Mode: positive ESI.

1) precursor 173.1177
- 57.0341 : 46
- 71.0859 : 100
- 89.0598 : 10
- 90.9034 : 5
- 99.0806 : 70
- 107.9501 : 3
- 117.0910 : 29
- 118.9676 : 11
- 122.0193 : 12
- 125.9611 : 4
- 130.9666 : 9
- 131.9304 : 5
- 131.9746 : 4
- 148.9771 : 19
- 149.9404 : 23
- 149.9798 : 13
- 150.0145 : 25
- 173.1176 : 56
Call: Best ion formula, uncertain: C9H17O3+. This spectrum alone may not be enough to confirm it. It comes off at 202 s.
Chance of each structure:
[(2R)-2,3-dihydroxypropyl] hexanoate, CCCCCC(=O)OCC(O)CO as [M+H-H2O]+, p=0.13
oxiran-2-ylmethyl hexanoate, CCCCCC(=O)OCC1CO1 as [M+H]+, p=0.03
other, p=0.84
Peaks:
57.0341 C3H5O+
71.0859 C5H11+
89.0598 C4H9O2+
99.0806 C6H11O+
117.0910 C6H13O2+
173.1176 C9H17O3+ (precursor)

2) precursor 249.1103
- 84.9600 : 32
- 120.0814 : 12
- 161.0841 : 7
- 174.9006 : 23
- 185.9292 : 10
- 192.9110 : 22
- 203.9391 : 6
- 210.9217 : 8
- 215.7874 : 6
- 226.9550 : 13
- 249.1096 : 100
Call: Likely inorganic or metal-containing ion. It comes off at 122 s.

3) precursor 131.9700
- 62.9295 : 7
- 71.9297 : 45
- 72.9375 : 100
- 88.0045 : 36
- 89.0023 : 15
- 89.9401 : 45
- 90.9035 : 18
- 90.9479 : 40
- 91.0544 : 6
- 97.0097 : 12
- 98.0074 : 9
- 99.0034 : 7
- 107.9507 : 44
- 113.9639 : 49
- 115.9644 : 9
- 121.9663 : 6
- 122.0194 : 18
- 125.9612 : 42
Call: Likely inorganic or metal-containing ion. It comes off at 231 s.

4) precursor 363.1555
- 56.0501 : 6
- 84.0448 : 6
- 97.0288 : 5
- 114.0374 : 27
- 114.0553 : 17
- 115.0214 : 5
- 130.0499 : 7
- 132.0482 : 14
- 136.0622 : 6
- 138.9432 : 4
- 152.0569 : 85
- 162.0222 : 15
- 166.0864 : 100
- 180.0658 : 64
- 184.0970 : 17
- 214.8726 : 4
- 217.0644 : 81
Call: Tentatively Tyrosine, NC(Cc1ccc(O)cc1)C(=O)O (C9H11NO3, [2M+H]+). Another ion of the same compound would help confirm this. It comes off at 21 s.
Peaks:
56.0501 C3H6N+
84.0448 C4H6NO+
97.0288 C5H5O2+
114.0553 C5H8NO2+
130.0499 C5H8NO3+
166.0864 C9H12NO2+
180.0658 C9H10NO3+
184.0970 C9H14NO3+
217.0644 C16H9O+

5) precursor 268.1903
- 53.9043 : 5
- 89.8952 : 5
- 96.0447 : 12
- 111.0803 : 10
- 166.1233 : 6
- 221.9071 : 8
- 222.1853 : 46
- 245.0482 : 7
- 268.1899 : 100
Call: The ion is C15H26NO3+. A better scan would help confirm this. It comes off at 329 s.
Peaks:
96.0447 C5H6NO+
111.0803 C7H11O+
166.1233 C10H16NO+
222.1853 C14H24NO+
268.1899 C15H26NO3+ (precursor)

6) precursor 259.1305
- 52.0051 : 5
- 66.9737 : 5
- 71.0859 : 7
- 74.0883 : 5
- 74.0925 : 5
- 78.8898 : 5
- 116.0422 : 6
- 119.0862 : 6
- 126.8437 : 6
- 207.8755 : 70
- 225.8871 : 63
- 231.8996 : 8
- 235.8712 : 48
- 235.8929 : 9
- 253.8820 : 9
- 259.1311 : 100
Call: Likely inorganic or metal-containing ion. It comes off at 317 s.

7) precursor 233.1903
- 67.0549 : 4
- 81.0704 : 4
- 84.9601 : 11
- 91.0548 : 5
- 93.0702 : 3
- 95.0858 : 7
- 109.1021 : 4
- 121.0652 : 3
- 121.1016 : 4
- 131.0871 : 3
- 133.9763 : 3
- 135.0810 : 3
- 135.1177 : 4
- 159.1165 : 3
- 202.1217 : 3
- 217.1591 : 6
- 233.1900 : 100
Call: The ion is C16H25O+. It comes off at 351 s.
Peaks:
67.0549 C5H7+
81.0704 C6H9+
91.0548 C7H7+
93.0702 C7H9+
95.0858 C7H11+
109.1021 C8H13+
121.0652 C8H9O+
121.1016 C9H13+
135.0810 C9H11O+
135.1177 C10H15+
159.1165 C12H15+
217.1591 C15H21O+
233.1900 C16H25O+ (precursor)

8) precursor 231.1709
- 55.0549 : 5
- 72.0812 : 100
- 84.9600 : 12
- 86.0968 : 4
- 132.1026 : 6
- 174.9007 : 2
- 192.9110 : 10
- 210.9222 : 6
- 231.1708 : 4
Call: C11H23N2O3+; most likely C11H22N2O3 as [M+H]+. No structure assigned. A better scan would help confirm this. It comes off at 63 s.
Peaks:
55.0549 C4H7+
72.0812 C4H10N+
86.0968 C5H12N+
132.1026 C6H14NO2+
231.1708 C11H23N2O3+ (precursor)

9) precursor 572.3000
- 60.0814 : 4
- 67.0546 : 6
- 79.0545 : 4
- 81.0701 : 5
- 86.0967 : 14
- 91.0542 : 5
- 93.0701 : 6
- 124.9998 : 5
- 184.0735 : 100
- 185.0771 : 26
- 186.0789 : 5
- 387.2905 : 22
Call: Tentatively the lipid LPS 22:5 (C28H46NO9P, [M+H]+). It comes off at 366 s.
Peaks:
60.0814 C3H10N+
67.0546 C5H7+
79.0545 C6H7+
81.0701 C6H9+
86.0967 C5H12N+
91.0542 C7H7+
93.0701 C7H9+
124.9998 C2H6O4P+
184.0735 C5H15NO4P+
387.2905 C25H39O3+

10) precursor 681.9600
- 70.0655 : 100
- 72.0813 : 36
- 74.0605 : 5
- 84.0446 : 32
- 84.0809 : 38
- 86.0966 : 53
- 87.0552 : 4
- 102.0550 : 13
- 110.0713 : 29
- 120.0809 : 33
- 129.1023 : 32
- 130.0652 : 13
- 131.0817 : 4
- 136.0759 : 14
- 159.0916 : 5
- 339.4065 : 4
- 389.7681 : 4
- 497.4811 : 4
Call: Fragments with one fitting formula: 159.0916 C10H11N2+, 136.0759 C8H10NO+, 130.0652 C9H8N+, 129.1023 C6H13N2O+, 120.0809 C8H10N+, 110.0713 C5H8N3+, 102.0550 C4H8NO2+, 86.0966 C5H12N+, 84.0809 C5H10N+, 84.0446 C4H6NO+, 72.0813 C4H10N+, 70.0655 C4H8N+. It comes off at 272 s.

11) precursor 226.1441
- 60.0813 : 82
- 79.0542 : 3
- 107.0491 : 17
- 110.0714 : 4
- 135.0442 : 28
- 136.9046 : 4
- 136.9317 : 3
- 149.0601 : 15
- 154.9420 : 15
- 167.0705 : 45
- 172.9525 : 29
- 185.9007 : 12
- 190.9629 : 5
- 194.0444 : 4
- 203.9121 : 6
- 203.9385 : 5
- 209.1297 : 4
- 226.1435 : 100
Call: C12H20NO3+; most likely C12H20NO3 as [M]+. No structure assigned. It comes off at 24 s.
Chance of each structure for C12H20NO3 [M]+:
COc1cc(C(O)C[N+](C)(C)C)ccc1O (in silico), p=0.17
COc1ccc(C(O)C[N+](C)(C)C)cc1O (in silico), p=0.05
other, p=0.78
Peaks:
60.0813 C3H10N+
107.0491 C7H7O+
149.0601 C9H9O2+
167.0705 C9H11O3+
226.1435 C12H20NO3+ (precursor)

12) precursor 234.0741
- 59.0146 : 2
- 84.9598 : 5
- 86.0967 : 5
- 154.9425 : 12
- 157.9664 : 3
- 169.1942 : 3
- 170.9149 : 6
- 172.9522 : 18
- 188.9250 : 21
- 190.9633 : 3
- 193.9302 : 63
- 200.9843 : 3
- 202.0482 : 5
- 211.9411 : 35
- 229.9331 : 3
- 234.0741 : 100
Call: Likely inorganic or metal-containing ion. It comes off at 26 s.

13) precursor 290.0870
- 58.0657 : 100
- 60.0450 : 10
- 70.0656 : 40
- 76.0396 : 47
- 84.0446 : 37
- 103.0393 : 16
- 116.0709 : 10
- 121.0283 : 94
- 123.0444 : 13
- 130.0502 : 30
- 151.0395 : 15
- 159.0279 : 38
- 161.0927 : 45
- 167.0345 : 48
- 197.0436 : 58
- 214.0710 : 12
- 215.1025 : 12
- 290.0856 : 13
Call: Best ion formula, uncertain: C10H13N5NaO4+. Another ion of the same compound would help confirm this. It comes off at 19 s.
Peaks:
58.0657 C3H8N+
60.0450 C2H6NO+
70.0656 C4H8N+
76.0396 C2H6NO2+
84.0446 C4H6NO+
103.0393 C4H7O3+
116.0709 C5H10NO2+
121.0283 C7H5O2+
123.0444 C7H7O2+
130.0502 C5H8NO3+
159.0279 C5H4N4NaO+
197.0436 C8H6N4NaO+
214.0710 C8H9N5NaO+
290.0856 C10H13N5NaO4+ (precursor)

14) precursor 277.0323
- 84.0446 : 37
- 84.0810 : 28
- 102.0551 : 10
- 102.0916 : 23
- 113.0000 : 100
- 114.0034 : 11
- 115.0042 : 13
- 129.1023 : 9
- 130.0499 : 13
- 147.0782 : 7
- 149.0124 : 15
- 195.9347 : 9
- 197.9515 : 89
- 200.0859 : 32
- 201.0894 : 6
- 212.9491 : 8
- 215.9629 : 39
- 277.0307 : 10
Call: Fragments with one fitting formula: 130.0499 C5H8NO3+, 102.0551 C4H8NO2+, 84.0446 C4H6NO+. It comes off at 18 s.

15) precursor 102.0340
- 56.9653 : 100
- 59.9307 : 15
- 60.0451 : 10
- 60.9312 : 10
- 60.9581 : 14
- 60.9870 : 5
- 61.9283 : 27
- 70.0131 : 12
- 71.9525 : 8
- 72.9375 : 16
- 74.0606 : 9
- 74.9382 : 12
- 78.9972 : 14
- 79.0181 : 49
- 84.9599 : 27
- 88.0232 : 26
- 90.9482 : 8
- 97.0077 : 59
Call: Not annotated. It comes off at 302 s.

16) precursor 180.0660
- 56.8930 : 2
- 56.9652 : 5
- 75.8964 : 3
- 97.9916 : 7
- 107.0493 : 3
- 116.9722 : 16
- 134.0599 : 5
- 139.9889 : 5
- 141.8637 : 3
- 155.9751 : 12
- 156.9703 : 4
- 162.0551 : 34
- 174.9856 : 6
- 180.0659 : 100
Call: C9H10NO3+; most likely C9H9NO3 as [M+H]+. No structure assigned. It comes off at 148 s.

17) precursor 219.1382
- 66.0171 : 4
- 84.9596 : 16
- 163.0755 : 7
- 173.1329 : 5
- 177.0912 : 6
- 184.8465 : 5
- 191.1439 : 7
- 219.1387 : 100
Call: The ion is C14H19O2+. It comes off at 301 s.

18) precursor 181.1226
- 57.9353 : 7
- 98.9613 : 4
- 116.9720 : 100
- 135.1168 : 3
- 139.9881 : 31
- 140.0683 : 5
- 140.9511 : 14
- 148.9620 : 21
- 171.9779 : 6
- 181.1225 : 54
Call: Best ion formula, uncertain: C11H17O2+. Another ion of the same compound would help confirm this. Some main peaks are unassigned, so the spectrum may be mixed. It comes off at 266 s.

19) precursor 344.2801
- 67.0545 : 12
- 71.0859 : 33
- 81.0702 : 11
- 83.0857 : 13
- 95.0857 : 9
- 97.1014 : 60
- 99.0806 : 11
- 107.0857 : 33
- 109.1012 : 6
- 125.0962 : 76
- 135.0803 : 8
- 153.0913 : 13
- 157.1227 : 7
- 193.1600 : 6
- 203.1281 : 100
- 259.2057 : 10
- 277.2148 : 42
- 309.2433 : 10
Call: C19H38NO4+; most likely C19H34O4 as [M+NH4]+. No structure assigned. It comes off at 375 s.
Peaks:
67.0545 C5H7+
71.0859 C5H11+
81.0702 C6H9+
83.0857 C6H11+
95.0857 C7H11+
97.1014 C7H13+
99.0806 C6H11O+
107.0857 C8H11+
109.1012 C8H13+
125.0962 C8H13O+
135.0803 C9H11O+
153.0913 C9H13O2+
157.1227 C9H17O2+
203.1281 C10H19O4+
259.2057 C18H27O+
309.2433 C19H33O3+

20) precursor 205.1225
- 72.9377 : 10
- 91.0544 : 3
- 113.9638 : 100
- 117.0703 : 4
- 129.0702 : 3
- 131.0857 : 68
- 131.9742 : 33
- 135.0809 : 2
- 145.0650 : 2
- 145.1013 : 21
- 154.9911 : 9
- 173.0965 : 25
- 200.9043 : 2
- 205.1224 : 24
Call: The ion is C13H17O2+. Some main peaks are unassigned, so the spectrum may be mixed. It comes off at 311 s.

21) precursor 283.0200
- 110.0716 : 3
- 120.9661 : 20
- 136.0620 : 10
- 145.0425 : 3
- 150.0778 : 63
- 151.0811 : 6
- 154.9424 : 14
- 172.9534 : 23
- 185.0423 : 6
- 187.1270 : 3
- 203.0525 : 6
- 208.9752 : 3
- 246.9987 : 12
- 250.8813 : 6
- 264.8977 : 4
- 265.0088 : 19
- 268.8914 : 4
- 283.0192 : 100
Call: C6H13NaO9P+; most likely C6H13O9P as [M+Na]+. No structure assigned. It comes off at 19 s.

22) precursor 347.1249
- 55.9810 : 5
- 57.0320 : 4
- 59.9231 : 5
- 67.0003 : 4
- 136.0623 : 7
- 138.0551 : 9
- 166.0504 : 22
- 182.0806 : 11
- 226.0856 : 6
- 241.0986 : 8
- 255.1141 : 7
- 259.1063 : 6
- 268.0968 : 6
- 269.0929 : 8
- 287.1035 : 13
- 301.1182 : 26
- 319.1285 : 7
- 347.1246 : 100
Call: Best ion formula, uncertain: C17H19N2O6+. It comes off at 163 s.
Chance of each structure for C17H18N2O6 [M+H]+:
O=Cc1cc(CCC(=O)O)c(Cc2[nH]c(C=O)cc2CCC(=O)O)[nH]1, p=0.13
other, p=0.87
Peaks:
138.0551 C7H8NO2+
166.0504 C8H8NO3+
182.0806 C9H12NO3+
255.1141 C15H15N2O2+
268.0968 C16H14NO3+
269.0929 C15H13N2O3+
287.1035 C15H15N2O4+
301.1182 C16H17N2O4+
319.1285 C16H19N2O5+
347.1246 C17H19N2O6+ (precursor)

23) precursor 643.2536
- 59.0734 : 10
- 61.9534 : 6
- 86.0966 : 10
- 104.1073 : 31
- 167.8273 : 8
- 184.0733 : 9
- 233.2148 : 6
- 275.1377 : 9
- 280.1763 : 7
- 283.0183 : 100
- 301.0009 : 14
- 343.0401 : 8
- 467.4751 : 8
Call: Fragments with one fitting formula: 104.1073 C5H14NO+, 86.0966 C5H12N+. It comes off at 358 s.

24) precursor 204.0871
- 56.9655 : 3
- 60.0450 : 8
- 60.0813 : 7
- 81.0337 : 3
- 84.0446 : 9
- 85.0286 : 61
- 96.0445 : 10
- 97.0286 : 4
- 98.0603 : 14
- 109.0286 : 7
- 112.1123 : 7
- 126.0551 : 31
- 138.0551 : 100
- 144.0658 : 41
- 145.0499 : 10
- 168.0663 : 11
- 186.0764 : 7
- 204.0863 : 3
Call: Tentatively N-acetylglucosamine, CC(=O)NC1C(O)OC(CO)C(O)C1O (C8H15NO6, [M+H-H2O]+). It comes off at 29 s.
Chance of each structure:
N-acetylglucosamine, CC(=O)NC1C(O)OC(CO)C(O)C1O as [M+H-H2O]+, p=0.57
N-Acetyl-glucopyranosylamine, CC(=O)NC1OC(CO)C(O)C(O)C1O as [M+H-H2O]+, p=0.09
CC1=NC2C(O1)OC(CO)C(O)C2O as [M+H]+, p=0.03
other, p=0.31
Peaks:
60.0450 C2H6NO+
60.0813 C3H10N+
84.0446 C4H6NO+
85.0286 C4H5O2+
96.0445 C5H6NO+
98.0603 C5H8NO+
109.0286 C6H5O2+
126.0551 C6H8NO2+
138.0551 C7H8NO2+
144.0658 C6H10NO3+
145.0499 C6H9O4+
168.0663 C8H10NO3+
186.0764 C8H12NO4+
204.0863 C8H14NO5+ (precursor)

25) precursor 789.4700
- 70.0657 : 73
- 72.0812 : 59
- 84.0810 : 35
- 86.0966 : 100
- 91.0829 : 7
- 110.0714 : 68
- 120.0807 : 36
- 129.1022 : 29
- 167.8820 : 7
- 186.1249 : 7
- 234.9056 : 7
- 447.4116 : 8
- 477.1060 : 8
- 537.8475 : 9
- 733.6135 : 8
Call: Fragments with one fitting formula: 129.1022 C6H13N2O+, 120.0807 C8H10N+, 110.0714 C5H8N3+, 86.0966 C5H12N+, 84.0810 C5H10N+, 72.0812 C4H10N+, 70.0657 C4H8N+. It comes off at 267 s.

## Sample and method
Source: Mus musculus
Instrument: Q Exactive
Study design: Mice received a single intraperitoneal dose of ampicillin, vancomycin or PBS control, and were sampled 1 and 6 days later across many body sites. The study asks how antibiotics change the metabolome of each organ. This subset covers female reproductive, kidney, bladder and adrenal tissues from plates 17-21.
Sex: female
Method: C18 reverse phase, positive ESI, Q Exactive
Extract: methanol-water (1:1)
Material: adrenal gland
Project: ABX 3D Mouse Plates 17-21
Accession: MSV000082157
